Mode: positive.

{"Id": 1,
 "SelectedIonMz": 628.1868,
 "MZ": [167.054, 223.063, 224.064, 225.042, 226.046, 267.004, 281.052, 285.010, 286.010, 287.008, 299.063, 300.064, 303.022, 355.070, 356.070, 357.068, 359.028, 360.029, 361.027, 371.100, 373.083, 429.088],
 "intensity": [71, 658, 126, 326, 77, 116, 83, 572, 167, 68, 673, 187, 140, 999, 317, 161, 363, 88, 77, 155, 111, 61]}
Likely siloxane background ion. (p = 0.95). Eluted at 686 s.

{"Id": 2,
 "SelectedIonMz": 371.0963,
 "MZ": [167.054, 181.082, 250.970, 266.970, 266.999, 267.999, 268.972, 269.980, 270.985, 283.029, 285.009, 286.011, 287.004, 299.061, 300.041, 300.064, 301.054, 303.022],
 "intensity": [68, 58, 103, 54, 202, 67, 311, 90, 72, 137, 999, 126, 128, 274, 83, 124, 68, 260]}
Likely siloxane background ion. (p = 0.95). Eluted at 686 s.

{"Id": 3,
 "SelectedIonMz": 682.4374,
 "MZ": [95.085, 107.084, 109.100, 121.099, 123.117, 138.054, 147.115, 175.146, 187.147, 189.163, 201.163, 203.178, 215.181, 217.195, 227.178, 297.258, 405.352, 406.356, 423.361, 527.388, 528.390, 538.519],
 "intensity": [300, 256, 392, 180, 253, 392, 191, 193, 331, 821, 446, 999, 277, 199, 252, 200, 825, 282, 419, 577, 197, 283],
 "annotation": ["C7H11+", "C8H11+", "C8H13+", "", "C9H15+", "C7H8NO2+", "C11H15+", "C13H19+", "C14H19+", "C14H21+", "C15H21+", "C15H23+", "C16H23+", "C16H25+", "C17H23+", "C22H33+", "C30H45+", "", "C30H47O+", "C37H51O2+", "", ""]}
[M+H]+ of C44H59NO5; a weak lead is 7-Epizucchini factor A, CC1(COC(=O)c2ccccc2)CCC2(C)CCC3(C)C4=C(CCC3(C)C2C1)C1(C)CCC(OC(=O)c2ccc(N)cc2)C(C)(C)C1CC4O or something close to it. (p = 0.51). Eluted at 687 s.
Candidates for C44H59NO5 [M+H]+, with the chance of each: 7-Epizucchini factor A, CC1(COC(=O)c2ccccc2)CCC2(C)CCC3(C)C4=C(CCC3(C)C2C1)C1(C)CCC(OC(=O)c2ccc(N)cc2)C(C)(C)C1CC4O 0.24; none of these 0.76

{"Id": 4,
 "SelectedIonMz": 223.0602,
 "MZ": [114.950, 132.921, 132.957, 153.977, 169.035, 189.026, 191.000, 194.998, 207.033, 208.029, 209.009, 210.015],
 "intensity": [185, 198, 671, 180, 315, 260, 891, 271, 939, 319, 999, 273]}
Best ion formula, uncertain: C11H11O5+. Possibly formed in the source. Some main peaks are unassigned, so the spectrum may be mixed. Eluted at 687 s.

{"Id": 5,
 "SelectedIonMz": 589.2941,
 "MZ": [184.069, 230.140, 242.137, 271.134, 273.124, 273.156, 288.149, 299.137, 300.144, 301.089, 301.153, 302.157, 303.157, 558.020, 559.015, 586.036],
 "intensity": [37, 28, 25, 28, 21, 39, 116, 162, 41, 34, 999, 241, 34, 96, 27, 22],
 "annotation": ["", "", "", "", "", "", "C19H18N3+", "", "", "", "", "", "", "", "", ""]}
[M+H]+ of C33H40N4O6; a weak lead is CCC1=C(C)C(=O)NC1=Cc1[nH]c(Cc2[nH]c(CC3=NC(=O)C(C)=C3CC)c(CCC(=O)O)c2C)c(C)c1CCC(=O)O or something close to it. Likely class: Tetrapyrroles and derivatives. (p = 0.50). Eluted at 691 s.
Candidates for C33H40N4O6 [M+H]+, with the chance of each: CCC1=C(C)C(=Cc2[nH]c(Cc3[nH]c(C=C4NC(=O)C(CC)=C4C)c(C)c3CCC(=O)O)c(CCC(=O)O)c2C)NC1=O 0.25; CCC1=C(C)C(=Cc2[nH]c(Cc3[nH]c(C=C4NC(=O)C(C)=C4CC)c(C)c3CCC(=O)O)c(CCC(=O)O)c2C)NC1=O 0.20; CCC1=C(C)C(=O)N=C1Cc1[nH]c(Cc2[nH]c(CC3=NC(=O)C(C)=C3CC)c(C)c2CCC(=O)O)c(CCC(=O)O)c1C 0.06; CCC1=C(C)C(=O)NC1=Cc1[nH]c(Cc2[nH]c(CC3=NC(=O)C(C)=C3CC)c(CCC(=O)O)c2C)c(C)c1CCC(=O)O 0.04; none of these 0.45

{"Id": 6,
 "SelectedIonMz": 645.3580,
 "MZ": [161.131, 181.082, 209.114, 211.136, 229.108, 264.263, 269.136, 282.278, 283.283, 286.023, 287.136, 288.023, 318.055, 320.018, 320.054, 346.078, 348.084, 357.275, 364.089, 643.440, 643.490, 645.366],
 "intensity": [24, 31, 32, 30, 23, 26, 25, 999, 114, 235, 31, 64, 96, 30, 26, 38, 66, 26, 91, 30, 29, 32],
 "annotation": ["", "", "", "", "", "", "", "C18H36NO+", "", "", "", "", "", "", "", "", "", "", "", "", "", "C36H54ClN2O6+ precursor"]}
Ion C36H54ClN2O6+, likely [M+H]+ of C36H53ClN2O6; structure open. (p = 0.83). Eluted at 707 s.
Candidates for C36H53ClN2O6 [M+H]+, with the chance of each: CCCCCCCCCCCCCCCC(=O)NCCOCc1nc(C)c(C(=O)OC)c(-c2ccccc2Cl)c1C(=O)OCC (in silico) 0.23; none of these 0.77

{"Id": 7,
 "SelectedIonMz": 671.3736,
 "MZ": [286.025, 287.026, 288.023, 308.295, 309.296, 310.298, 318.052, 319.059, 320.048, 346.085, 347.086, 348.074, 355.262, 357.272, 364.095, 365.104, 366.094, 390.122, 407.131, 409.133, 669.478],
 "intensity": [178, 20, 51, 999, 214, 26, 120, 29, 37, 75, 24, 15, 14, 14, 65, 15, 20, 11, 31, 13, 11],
 "annotation": ["", "", "", "C20H38NO+", "", "", "", "", "", "", "", "", "", "", "", "", "", "", "", "", ""]}
Best ion formula, uncertain: C38H56ClN2O6+. (p = 0.57). Eluted at 719 s.
Candidates for C38H55ClN2O6 [M+H]+, with the chance of each: CCCCCCCCC=CCCCCCCCC(=O)NCCOCc1nc(C)c(C(=O)OC)c(-c2ccccc2Cl)c1C(=O)OCC (in silico) 0.21; none of these 0.79

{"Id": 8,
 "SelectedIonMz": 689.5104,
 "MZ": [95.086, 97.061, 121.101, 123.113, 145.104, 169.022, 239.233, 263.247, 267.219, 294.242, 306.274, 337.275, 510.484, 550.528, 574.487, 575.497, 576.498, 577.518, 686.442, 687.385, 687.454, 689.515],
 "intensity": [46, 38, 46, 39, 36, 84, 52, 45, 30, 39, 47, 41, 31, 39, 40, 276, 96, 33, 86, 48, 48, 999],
 "annotation": ["C7H11+", "", "C9H13+", "", "", "", "", "", "", "", "", "C21H37O3+", "", "", "", "", "", "C37H69O4+", "", "", "", "C38H74O8P+ precursor"]}
[M+H]+ of C38H73O8P; a weak lead is CCCCCCCCC=CCCCCCCCC(=O)OC(COC(=O)CCCCCCCCCCCCCCC)COP(=O)(O)OC or something close to it. (p = 0.66). Eluted at 726 s.
Candidates for C38H73O8P [M+H]+, with the chance of each: CCCCCCCCC=CCCCCCCCC(=O)OC(COC(=O)CCCCCCCCCCCCCCC)COP(=O)(O)OC 0.47; CCCCCCCCC=CCCCCCCCCCC(=O)OC(COC(=O)CCCCCCCCCCCCC)COP(=O)(O)OC 0.05; CCCC=CCCCCCCCC(=O)OC(COC(=O)CCCCCCCCCCCCCCCCCCCC)COP(=O)(O)OC 0.05; CCCC=CCCCCCCCC(=O)OC(COC(=O)CCCCCCCCCCCCCCCCCCC)COP(=O)(O)OCC 0.04; none of these 0.39

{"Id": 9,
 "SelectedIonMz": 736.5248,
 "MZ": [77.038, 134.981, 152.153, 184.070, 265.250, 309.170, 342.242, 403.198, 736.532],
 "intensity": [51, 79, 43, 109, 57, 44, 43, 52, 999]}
Best ion formula, uncertain: C42H75NO7P+. Eluted at 745 s.

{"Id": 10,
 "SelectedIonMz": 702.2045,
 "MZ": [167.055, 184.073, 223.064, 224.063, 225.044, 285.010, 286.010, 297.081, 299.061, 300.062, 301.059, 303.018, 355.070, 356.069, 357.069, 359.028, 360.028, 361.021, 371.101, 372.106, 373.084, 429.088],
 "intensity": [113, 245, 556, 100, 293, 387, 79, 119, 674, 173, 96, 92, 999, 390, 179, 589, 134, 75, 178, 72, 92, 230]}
Likely siloxane background ion. (p = 0.95). Eluted at 755 s.

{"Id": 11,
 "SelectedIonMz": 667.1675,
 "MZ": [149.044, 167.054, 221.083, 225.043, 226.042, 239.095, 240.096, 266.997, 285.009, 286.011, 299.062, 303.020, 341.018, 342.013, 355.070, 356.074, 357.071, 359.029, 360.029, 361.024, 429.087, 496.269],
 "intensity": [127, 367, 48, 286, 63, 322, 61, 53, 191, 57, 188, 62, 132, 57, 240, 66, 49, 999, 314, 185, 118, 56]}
Likely siloxane background ion. (p = 0.95). Eluted at 756 s.

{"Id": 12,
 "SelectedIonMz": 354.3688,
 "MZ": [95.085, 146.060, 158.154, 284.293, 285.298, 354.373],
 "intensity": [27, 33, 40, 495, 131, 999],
 "annotation": ["C7H11+", "", "C9H20NO+", "C18H38NO+ (loss of C5H10)", "", "C23H48NO+ precursor"]}
Ion C23H48NO+, likely [M+H]+ of C23H47NO; structure open. Likely class: Fatty Acyls. (p = 0.99). Eluted at 760 s.
Candidates for C23H47NO [M+H]+, with the chance of each: amylamine-C18:0, CCCCCCCCCCCCCCCCCC(=O)NCCCCC 0.30; N-(3-methylbutyl)octadecanamide, CCCCCCCCCCCCCCCCCC(=O)NCCC(C)C 0.14; CCCCCNC(=O)CCCCCCCCCCCCCCC(C)C (in silico) 0.05; CCCCCCCCCCCCCCCCCC(=O)NCC(C)CC (in silico) 0.04; none of these 0.47

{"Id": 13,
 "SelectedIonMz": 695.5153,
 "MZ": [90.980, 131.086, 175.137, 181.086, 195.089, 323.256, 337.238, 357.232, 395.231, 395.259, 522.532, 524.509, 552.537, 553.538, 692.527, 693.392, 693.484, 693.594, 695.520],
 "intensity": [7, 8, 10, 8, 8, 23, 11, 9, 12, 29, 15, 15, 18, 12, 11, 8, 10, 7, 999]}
Best ion formula, uncertain: C42H72NaO6+. This scan alone may not settle the call. Eluted at 764 s.

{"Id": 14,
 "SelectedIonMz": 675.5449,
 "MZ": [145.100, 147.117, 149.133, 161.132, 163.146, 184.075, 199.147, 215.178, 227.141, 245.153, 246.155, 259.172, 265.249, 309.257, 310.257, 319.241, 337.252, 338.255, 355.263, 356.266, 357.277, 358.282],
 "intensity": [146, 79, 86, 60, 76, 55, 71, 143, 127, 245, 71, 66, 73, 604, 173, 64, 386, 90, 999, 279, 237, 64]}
Ion C42H73O6+, likely [M+H]+ of C42H72O6; structure open. The selected precursor is its M+2 isotope peak. (p = 0.72). Eluted at 767 s.

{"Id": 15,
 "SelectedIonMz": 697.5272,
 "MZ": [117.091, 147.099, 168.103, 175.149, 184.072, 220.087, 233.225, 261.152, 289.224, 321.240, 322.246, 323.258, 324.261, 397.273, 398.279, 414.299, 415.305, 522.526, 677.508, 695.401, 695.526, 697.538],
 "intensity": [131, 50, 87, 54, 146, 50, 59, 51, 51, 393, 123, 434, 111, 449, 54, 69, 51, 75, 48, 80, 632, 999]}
Best ion formula, uncertain: C40H73O9+. This ion alone may not settle the call. Eluted at 780 s.

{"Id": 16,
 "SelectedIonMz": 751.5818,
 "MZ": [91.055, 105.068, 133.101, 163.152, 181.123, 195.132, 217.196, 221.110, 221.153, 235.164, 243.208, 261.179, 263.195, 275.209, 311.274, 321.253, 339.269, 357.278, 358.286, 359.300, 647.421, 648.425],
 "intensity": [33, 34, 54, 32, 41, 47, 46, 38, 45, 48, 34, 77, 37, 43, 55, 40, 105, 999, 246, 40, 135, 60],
 "annotation": ["", "", "C10H13+", "", "C11H17O2+", "", "C16H25+", "", "C14H21O2+", "", "", "", "", "", "C23H35+", "", "C24H35O+", "C24H37O2+", "", "", "", ""]}
[M+H]+ of C48H78O6; a weak lead is CC(CCC(=O)O)C1CCC2C3CCC4CC(OC(=O)CCC(C)C5CCC6C7CCC8CC(O)CCC8(C)C7CC(O)C56C)CCC4(C)C3CCC12C or something close to it. (p = 0.50). Eluted at 793 s.
Candidates for C48H78O6 [M+H]+, with the chance of each: CC(CCC(=O)O)C1CCC2C3CCC4CC(OC(=O)CCC(C)C5CCC6C7CC(O)C8CC(O)CCC8(C)C7CCC56C)CCC4(C)C3CCC12C 0.12; CC(CCC(=O)OC1CCC2(C)C(CCC3C2CC(O)C2(C)C(C(C)CCC(=O)O)CCC32)C1)C1CCC2C3CCC4CC(O)CCC4(C)C3CCC12C 0.09; CC(CCC(=O)O)C1CCC2C3CCC4CC(OC(=O)CCC(C)C5CCC6C7CCC8CC(O)CCC8(C)C7CC(O)C56C)CCC4(C)C3CCC12C 0.08; CC(CCC(=O)OC1CCC2(C)C(C1)CC(O)C1C2CCC2(C)C(C(C)CCC(=O)O)CCC12)C1CCC2C3CCC4CC(O)CCC4(C)C3CCC12C (in silico) 0.06; CC(CCC(=O)O)C1CCC2C3CCC4CC(OC(=O)CCC(C)C5CCC6C7C(O)CC8CC(O)CCC8(C)C7CCC56C)CCC4(C)C3CCC12C 0.05; none of these 0.60

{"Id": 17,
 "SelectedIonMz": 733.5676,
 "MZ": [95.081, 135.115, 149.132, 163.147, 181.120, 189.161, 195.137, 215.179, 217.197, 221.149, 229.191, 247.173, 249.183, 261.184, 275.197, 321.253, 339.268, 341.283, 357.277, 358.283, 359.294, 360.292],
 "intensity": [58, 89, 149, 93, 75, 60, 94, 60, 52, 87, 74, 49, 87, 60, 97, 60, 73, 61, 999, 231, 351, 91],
 "annotation": ["", "", "C11H17+", "C12H19+", "C11H17O2+", "", "C12H19O2+", "C16H23+", "C16H25+", "", "", "", "C16H25O2+", "C17H25O2+", "C18H27O2+", "", "C24H35O+", "C24H37O+", "C24H37O2+", "", "C24H39O2+", ""]}
Best ion formula, uncertain: C48H77O5+. (p = 0.69). Eluted at 799 s.
Candidates, with the chance of each: CCC=CCC=CCC=CCC=CCC=CCCCCCCCC(=O)OC1CCC2(C)C(CCC3C2CC(O)C2(C)C(C(C)CCC(=O)O)CCC32)C1 as [M+H]+ 0.09; CC(CCC(=O)O)C1CCC2C3CCC4CC(OC(=O)CCC(C)C5CCC6C7CCC8CC(O)CCC8(C)C7CC(O)C56C)CCC4(C)C3CCC12C as [M+H-H2O]+ 0.08; CC(CCC(=O)OC1CCC2(C)C(C1)CC(O)C1C2CCC2(C)C(C(C)CCC(=O)O)CCC12)C1CCC2C3C(O)CC4CCCCC4(C)C3CCC12C as [M+H-H2O]+ 0.05; CC(CCC(=O)OC1CCC2(C)C(CCC3C2CC(O)C2(C)C(C(C)CCC(=O)O)CCC32)C1)C1CCC2C3CCC4CC(O)CCC4(C)C3CCC12C as [M+H-H2O]+ 0.05; CC(CCC(=O)OC1CCC2(C)C(C1)CC(O)C1C2CCC2(C)C(C(C)CCC(=O)O)CCC12)C1CCC2C3CCC4CC(O)CCC4(C)C3CCC12C as [M+H-H2O]+ (in silico) 0.04; none of these 0.69

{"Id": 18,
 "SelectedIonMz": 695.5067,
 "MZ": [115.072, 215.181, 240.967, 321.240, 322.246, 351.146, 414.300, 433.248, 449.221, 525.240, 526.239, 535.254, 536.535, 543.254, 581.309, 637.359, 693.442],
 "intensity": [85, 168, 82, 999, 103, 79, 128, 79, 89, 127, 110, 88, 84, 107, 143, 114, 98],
 "annotation": ["", "C16H23+", "", "C20H33O3+", "", "C18H23O7+", "", "C21H37O9+", "", "", "", "", "", "", "", "", ""]}
Best ion formula, uncertain: C40H71O9+. This ion alone may not settle the call. (p = 0.54). Eluted at 801 s.

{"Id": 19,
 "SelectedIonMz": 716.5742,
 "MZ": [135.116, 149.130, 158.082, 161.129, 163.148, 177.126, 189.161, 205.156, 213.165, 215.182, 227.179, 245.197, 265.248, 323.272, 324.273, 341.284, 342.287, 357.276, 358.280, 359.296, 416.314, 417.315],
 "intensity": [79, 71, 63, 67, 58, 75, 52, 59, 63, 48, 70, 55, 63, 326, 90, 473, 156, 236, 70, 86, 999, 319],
 "annotation": ["C10H15+", "", "C7H12NO3+", "", "C12H19+", "C12H17O+", "", "C14H21O+", "C16H21+", "", "C17H23+", "", "", "C24H35+", "", "C24H37O+", "", "C24H37O2+", "", "C24H39O2+", "C26H42NO3+", ""]}
Ion C44H78NO6+, likely [M+H]+ of C44H77NO6; structure open. (p = 0.78). Eluted at 802 s.
Candidates for C44H77NO6 [M+H]+, with the chance of each: CCCCCCC(O)CCCCCCCCCCC(=O)OC1CCC2(C)C(CCC3C2CCC2(C)C(C(C)CCC(=O)NCC(=O)O)CCC32)C1 (in silico) 0.17; none of these 0.83

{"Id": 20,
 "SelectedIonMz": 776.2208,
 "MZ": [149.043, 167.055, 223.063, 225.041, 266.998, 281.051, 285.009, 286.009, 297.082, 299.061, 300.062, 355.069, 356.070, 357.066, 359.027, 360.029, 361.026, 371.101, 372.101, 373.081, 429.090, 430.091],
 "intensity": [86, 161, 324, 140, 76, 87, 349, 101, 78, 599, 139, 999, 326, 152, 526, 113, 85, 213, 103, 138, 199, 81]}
Likely siloxane background ion. (p = 0.95). Eluted at 811 s.

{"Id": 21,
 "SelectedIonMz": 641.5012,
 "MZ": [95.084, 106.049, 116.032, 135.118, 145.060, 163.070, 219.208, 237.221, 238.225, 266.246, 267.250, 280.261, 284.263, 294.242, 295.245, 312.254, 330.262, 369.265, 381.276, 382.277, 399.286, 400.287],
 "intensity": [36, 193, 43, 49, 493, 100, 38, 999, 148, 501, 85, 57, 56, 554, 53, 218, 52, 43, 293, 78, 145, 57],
 "annotation": ["", "C3H8NO3+", "", "C10H15+", "C5H9N2O3+", "C5H11N2O4+", "", "C16H29O+", "", "C17H32NO+", "", "C18H34NO+", "", "C18H32NO2+", "", "C18H34NO3+", "C18H36NO4+", "C21H37O5+", "C21H37N2O4+", "", "C21H39N2O5+", ""]}
Ion C36H69N2O7+, likely [M+H]+ of C36H68N2O7; structure open. Likely class: Carboxylic acids and derivatives. (p = 0.99). Eluted at 824 s.
Candidates for C36H68N2O7 [M+H]+, with the chance of each: Topostin D (D640), CCCCCCCCCCCCCC(CC(=O)NCC(=O)NC(CO)C(=O)O)OC(=O)CCCCCCCCCCCC(C)C 0.21; CC(C)CCCCCCCCCCCC(=O)OC(CCCCCCCCCCC(C)C)CC(=O)NCC(=O)NC(CO)C(=O)O 0.20; NAGlySer 15:0/16:0, CCCCCCCCCCCCCCC(=O)OC(CCCCCCCC)CCCCCCC(=O)NCC(=O)NC(CO)C(=O)O 0.13; none of these 0.46

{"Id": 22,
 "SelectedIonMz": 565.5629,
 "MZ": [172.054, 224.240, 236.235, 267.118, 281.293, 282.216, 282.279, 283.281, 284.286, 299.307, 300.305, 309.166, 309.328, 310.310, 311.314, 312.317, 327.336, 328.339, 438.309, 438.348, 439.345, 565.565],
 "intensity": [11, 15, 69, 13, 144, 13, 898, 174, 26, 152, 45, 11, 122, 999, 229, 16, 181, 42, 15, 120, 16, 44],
 "annotation": ["", "", "C16H30N+", "", "C18H37N2+", "", "C18H36NO+", "", "", "C18H39N2O+", "", "", "C20H41N2+", "C20H40NO+", "", "", "C20H43N2O+", "", "", "", "", "C36H73N2O2+ precursor"]}
[M+H]+ of C36H72N2O2; a weak lead is N-[2-(hexadecanoylamino)ethyl]octadecanamide, CCCCCCCCCCCCCCCCCC(=O)NCCNC(=O)CCCCCCCCCCCCCCC or something close to it. Likely class: Fatty Acyls. (p = 0.52). Eluted at 850 s.
Candidates for C36H72N2O2 [M+H]+, with the chance of each: N-[2-(hexadecanoylamino)ethyl]octadecanamide, CCCCCCCCCCCCCCCCCC(=O)NCCNC(=O)CCCCCCCCCCCCCCC 0.42; none of these 0.58

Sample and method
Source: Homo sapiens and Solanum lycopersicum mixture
Mass spectrometer: maXis
Preparation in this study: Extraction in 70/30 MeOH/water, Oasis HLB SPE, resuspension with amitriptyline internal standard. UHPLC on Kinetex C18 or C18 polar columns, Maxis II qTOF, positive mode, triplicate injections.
Material: mixture of human serum (NIST SRM 1950), human fecal extracts and tomato seedling extract
Serum percent: 25
Extract: 70/30 methanol/water, SPE Oasis HLB
Data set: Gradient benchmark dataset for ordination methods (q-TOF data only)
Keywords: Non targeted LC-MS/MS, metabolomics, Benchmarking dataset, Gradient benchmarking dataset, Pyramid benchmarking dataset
